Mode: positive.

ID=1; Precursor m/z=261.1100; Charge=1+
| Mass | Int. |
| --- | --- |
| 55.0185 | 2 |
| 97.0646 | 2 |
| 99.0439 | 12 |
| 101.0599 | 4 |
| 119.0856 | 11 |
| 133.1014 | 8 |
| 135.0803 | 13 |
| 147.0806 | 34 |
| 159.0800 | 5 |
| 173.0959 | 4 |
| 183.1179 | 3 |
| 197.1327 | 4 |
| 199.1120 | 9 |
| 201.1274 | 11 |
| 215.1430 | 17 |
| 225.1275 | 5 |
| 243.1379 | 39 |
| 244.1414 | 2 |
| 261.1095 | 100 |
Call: Ion C13H18NaO4+, likely [M+Na]+ of C13H18O4; structure open. A better scan would help confirm this. (p = 0.71). RT = 258 s.
Peaks:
55.0185 C3H3O+
97.0646 C6H9O+
99.0439 C5H7O2+
101.0599 C5H9O2+
119.0856 C9H11+
133.1014 C10H13+
135.0803 C9H11O+
147.0806 C10H11O+
159.0800 C11H11O+
173.0959 C12H13O+
261.1095 C13H18NaO4+ precursor

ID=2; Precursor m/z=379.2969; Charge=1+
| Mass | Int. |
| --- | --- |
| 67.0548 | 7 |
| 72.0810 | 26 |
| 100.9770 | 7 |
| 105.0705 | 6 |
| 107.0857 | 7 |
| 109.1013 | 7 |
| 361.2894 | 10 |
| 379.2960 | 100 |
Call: Best ion formula, uncertain: C22H39N2O3+. A better scan would help confirm this. (p = 0.69). RT = 271 s.
Peaks:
67.0548 C5H7+
72.0810 C4H10N+
105.0705 C8H9+
107.0857 C8H11+
109.1013 C8H13+
379.2960 C22H39N2O3+ precursor

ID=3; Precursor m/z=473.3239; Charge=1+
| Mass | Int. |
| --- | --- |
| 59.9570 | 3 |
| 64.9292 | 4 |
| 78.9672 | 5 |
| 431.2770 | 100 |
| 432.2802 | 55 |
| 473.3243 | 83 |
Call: Ion C27H46NaO5+, likely [M+Na]+ of C27H46O5; structure open. (p = 0.77). RT = 270 s.
Peaks:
431.2770 C24H40NaO5+
473.3243 C27H46NaO5+ precursor
Possible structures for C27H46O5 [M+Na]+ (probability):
CC(C)OC(=O)CCC(C)C1CCC2C3C(O)CC4CC(O)CCC4(C)C3CC(O)C12C, p=33%
CCCCCCCC1(CCC2CCC(O)C2CC=CCCCC(=O)OC(C)C)OC=CO1 (in silico), p=4%
other, p=63%

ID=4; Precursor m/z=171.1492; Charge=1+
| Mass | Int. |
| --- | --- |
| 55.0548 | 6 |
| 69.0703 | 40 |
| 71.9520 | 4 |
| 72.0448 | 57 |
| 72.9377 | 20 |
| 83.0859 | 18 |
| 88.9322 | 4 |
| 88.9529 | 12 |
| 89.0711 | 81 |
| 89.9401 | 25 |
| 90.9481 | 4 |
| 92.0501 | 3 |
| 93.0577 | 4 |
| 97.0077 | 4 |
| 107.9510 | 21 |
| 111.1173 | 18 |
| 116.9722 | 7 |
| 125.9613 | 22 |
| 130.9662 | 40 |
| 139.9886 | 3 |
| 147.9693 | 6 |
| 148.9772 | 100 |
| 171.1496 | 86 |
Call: Best ion formula, uncertain: C9H19N2O+. RT = 299 s

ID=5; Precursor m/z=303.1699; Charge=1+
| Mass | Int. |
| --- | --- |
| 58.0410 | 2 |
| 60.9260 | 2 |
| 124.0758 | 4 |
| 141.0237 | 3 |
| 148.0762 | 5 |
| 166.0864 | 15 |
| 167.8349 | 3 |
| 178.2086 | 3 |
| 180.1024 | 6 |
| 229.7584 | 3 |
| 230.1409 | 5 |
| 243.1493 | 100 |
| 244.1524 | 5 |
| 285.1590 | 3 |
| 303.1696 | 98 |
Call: Tentatively CCC1=C(C)C(=O)NC1=Cc1[nH]c(C)c(CCC(=O)O)c1C or a related isomer (C17H22N2O3, [M+H]+). (p = 0.51). RT = 272 s.
Peaks:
148.0762 C9H10NO+
166.0864 C9H12NO2+
180.1024 C10H14NO2+
243.1493 C15H19N2O+
303.1696 C17H23N2O3+ precursor
Possible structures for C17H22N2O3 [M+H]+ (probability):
CCC1=C(C)C(=O)NC1=Cc1[nH]c(C)c(CCC(=O)O)c1C, p=29%
CCC1=C(CC)C(=Cc2[nH]cc(CCC(=O)O)c2C)NC1=O, p=5%
CCC1=C(C)C(=O)NC1=Cc1cc(C)c(CCCC(=O)O)[nH]1, p=4%
other, p=62%

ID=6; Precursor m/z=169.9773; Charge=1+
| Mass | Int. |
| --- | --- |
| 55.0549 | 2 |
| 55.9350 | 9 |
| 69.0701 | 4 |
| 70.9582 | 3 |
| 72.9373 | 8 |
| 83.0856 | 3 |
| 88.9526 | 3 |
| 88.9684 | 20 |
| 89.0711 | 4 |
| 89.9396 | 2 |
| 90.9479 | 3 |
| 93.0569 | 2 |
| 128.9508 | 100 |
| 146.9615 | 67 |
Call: Likely inorganic or metal-containing ion. (p = 0.80). RT = 294 s

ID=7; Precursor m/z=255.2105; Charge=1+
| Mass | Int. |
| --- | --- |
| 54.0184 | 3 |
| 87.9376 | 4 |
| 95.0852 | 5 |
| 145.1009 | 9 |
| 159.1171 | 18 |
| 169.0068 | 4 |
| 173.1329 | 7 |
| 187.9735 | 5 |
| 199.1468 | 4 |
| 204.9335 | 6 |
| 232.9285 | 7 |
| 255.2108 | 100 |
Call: Best ion formula, uncertain: C19H27+. (p = 0.89). RT = 268 s.
Peaks:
95.0852 C7H11+
145.1009 C11H13+
159.1171 C12H15+
173.1329 C13H17+
255.2108 C19H27+ precursor

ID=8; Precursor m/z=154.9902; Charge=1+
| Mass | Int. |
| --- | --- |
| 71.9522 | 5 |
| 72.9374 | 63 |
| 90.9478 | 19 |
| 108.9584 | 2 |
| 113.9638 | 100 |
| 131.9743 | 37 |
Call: Likely inorganic or metal-containing ion. (p = 0.80). RT = 297 s

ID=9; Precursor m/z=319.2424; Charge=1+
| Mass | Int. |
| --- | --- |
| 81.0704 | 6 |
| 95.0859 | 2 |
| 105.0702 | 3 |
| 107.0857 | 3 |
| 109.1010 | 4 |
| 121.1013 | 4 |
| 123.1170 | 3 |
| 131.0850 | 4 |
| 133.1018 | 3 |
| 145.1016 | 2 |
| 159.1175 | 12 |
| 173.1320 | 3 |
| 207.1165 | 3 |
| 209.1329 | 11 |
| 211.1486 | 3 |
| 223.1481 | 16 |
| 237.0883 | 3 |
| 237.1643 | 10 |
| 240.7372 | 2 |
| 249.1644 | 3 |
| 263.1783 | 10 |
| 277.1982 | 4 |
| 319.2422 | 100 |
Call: Best ion formula, uncertain: C24H31+. (p = 0.77). RT = 270 s.
Peaks:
81.0704 C6H9+
95.0859 C7H11+
105.0702 C8H9+
107.0857 C8H11+
109.1010 C8H13+
121.1013 C9H13+
123.1170 C9H15+
131.0850 C10H11+
133.1018 C10H13+
145.1016 C11H13+
159.1175 C12H15+
173.1320 C13H17+
207.1165 C16H15+
209.1329 C16H17+
211.1486 C16H19+
223.1481 C17H19+
237.1643 C18H21+
249.1644 C19H21+
319.2422 C24H31+ precursor

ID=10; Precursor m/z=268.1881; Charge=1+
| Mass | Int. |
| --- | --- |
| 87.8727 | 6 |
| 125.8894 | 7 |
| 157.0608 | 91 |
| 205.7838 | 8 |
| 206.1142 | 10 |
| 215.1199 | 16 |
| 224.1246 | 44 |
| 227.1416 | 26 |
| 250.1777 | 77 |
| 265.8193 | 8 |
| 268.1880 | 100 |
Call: Best ion formula, uncertain: C13H27NNaO3+. A better scan would help confirm this. RT = 282 s

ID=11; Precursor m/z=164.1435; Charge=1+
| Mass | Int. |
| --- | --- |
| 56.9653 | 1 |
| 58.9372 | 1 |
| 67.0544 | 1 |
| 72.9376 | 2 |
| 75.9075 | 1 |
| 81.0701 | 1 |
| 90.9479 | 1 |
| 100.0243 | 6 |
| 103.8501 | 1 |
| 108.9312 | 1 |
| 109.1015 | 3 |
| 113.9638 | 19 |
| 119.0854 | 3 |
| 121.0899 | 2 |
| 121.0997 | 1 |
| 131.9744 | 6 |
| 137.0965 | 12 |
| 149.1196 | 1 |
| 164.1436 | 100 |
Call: Composition C11H18N+; not identified further. Another ion of the same compound would help confirm this. RT = 273 s

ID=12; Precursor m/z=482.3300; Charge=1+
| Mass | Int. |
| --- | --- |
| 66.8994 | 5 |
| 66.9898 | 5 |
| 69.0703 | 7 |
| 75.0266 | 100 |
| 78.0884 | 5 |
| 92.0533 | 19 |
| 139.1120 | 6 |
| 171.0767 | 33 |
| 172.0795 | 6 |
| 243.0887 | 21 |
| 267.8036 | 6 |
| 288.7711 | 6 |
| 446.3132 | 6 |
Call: [M+H]+ of C27H47NO4S; best candidate, uncertain: CSCCNC(=O)CCC(C)C1CCC2C3C(O)C(O)C4CC(O)CCC4(C)C3CCC12C. Likely class: Steroids and steroid derivatives. (p = 0.59). RT = 280 s.
Peaks:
69.0703 C5H9+
75.0266 C3H7S+
92.0533 C3H10NS+
139.1120 C9H15O+
Possible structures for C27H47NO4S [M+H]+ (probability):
CSCCNC(=O)CCC(C)C1CCC2C3C(O)C(O)C4CC(O)CCC4(C)C3CCC12C, p=59%
CSCCNC(=O)CCC(C)C1CCC2C3C(O)CC4CC(O)CCC4(C)C3CC(O)C12C, p=20%
other, p=21%

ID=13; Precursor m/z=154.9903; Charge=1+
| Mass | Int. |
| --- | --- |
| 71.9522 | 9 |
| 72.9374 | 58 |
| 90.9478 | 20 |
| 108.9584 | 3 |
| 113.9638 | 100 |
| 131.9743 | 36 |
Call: Likely inorganic or metal-containing ion. (p = 0.80). RT = 263 s

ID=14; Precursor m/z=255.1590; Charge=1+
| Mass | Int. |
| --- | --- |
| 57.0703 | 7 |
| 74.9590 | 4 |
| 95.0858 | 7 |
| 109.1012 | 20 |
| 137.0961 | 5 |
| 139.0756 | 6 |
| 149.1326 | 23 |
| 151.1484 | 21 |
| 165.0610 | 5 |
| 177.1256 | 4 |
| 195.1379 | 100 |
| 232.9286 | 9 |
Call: Ion C14H23O4+, likely [M+H]+ of C14H22O4; structure open. (p = 0.88). RT = 286 s.
Peaks:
57.0703 C4H9+
95.0858 C7H11+
109.1012 C8H13+
137.0961 C9H13O+
139.0756 C8H11O2+
149.1326 C11H17+
151.1484 C11H19+
195.1379 C12H19O2+

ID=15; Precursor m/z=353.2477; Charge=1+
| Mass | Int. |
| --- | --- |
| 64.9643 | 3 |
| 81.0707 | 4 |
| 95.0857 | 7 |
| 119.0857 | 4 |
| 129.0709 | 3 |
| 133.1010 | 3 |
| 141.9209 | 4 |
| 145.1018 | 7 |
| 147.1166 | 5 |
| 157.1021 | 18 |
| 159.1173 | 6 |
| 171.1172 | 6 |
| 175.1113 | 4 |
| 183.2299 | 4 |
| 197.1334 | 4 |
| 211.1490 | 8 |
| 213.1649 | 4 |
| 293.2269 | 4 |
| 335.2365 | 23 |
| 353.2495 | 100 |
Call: Ion C24H33O2+, likely [M+H-2H2O]+ of C24H36O4; structure open. Likely class: Steroids and steroid derivatives. (p = 0.80). RT = 293 s.
Peaks:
81.0707 C6H9+
95.0857 C7H11+
119.0857 C9H11+
129.0709 C10H9+
133.1010 C10H13+
145.1018 C11H13+
147.1166 C11H15+
157.1021 C12H13+
159.1173 C12H15+
171.1172 C13H15+
175.1113 C12H15O+
197.1334 C15H17+
211.1490 C16H19+
213.1649 C16H21+
293.2269 C22H29+
335.2365 C24H31O+
353.2495 C24H33O2+ precursor

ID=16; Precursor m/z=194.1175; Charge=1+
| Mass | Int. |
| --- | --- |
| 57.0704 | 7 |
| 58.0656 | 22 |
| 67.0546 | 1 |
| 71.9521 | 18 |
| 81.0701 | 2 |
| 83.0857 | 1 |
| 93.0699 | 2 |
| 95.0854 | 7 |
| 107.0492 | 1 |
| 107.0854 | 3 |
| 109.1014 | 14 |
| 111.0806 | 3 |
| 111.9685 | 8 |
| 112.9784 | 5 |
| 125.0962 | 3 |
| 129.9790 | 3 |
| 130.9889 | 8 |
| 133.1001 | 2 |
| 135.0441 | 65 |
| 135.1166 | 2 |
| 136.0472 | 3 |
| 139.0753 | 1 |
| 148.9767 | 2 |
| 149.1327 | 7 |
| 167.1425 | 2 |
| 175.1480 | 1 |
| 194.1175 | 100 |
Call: Ion C11H16NO2+, likely [M]+ of C11H16NO2; structure open. (p = 0.81). RT = 285 s.
Peaks:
57.0704 C4H9+
58.0656 C3H8N+
95.0854 C7H11+
107.0854 C8H11+
109.1014 C8H13+
111.0806 C7H11O+
125.0962 C8H13O+
135.0441 C8H7O2+
194.1175 C11H16NO2+ precursor
Possible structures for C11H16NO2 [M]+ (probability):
(4-carboxyphenyl)methyl-trimethylazanium, C[N+](C)(C)Cc1ccc(C(=O)O)cc1, p=46%
other, p=54%

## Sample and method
Source: Rattus norvegicus
Acquired on: Q Exactive
Extract: 50% MeOH
Material: cecum
Setting: site NY
Method: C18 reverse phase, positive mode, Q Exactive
Data set: CMI - SEED - Cecum Metabolomics
